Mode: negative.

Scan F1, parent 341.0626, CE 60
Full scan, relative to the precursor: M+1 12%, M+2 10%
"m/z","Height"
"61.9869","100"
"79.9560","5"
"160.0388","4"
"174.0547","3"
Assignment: Reads as inorganic or metal-containing ion. (p = 0.80). Retention time: 2.9 min.

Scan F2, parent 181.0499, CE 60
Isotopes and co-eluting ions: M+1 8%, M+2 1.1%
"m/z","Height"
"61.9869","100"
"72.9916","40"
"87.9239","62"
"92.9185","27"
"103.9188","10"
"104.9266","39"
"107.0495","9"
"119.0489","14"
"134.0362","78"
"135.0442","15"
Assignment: Losses from the precursor: CH2O2 to 135.0442. By mass alone: 134.0362 C6H4N3O-. No formula scored well. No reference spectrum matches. Retention time: 2.9 min.

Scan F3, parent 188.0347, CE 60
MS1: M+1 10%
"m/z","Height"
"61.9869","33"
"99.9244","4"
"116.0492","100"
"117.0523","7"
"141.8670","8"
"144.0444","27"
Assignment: Best ion formula, uncertain: C10H6NO3-. This ion alone may not settle the call. Retention time: 2.9 min.

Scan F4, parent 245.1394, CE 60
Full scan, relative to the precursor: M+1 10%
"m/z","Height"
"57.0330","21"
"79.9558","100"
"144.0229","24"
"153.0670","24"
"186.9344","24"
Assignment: Best ion formula, uncertain: C12H21O5-. Much of the strong signal is not assigned to this ion. Retention time: 3.0 min.

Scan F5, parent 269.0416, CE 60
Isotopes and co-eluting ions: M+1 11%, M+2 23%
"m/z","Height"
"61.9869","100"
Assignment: Composition C10H9N2O7-; not identified further. A better scan would help confirm this. Retention time: 3.0 min.

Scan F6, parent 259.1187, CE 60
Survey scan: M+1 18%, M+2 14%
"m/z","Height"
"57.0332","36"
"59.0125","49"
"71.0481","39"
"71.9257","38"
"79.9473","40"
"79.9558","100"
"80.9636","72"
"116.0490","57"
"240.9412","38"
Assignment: Best ion formula, uncertain: C12H19O6-. A better scan would help confirm this. Much of the strong signal is not assigned to this ion. Retention time: 3.0 min.

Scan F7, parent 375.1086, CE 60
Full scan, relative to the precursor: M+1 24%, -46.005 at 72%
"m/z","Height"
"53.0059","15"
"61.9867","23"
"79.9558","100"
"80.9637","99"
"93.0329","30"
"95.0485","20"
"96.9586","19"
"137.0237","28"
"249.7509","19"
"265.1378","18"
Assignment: Best ion formula, uncertain: C19H19O8-. This ion alone may not settle the call. Much of the strong signal is not assigned to this ion. Retention time: 3.2 min.

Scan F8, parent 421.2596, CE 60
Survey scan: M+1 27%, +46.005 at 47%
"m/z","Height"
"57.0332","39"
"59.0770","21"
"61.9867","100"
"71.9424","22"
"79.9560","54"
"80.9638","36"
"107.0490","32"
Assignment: Best ion formula, uncertain: C24H37O6-. A better scan would help confirm this. Much of the strong signal is not assigned to this ion. Retention time: 3.7 min.

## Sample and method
Instrument: Thermo Q Exactive Orbitrap
Preparation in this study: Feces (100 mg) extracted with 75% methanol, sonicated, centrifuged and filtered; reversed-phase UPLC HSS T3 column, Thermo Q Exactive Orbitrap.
This injection: run type: pooled QC; chromatography: Reversed phase; ACQUITY UPLC HSS T3 (100 x 2.1mm, 1.8um); duration: 2 weeks; material: Feces
Title: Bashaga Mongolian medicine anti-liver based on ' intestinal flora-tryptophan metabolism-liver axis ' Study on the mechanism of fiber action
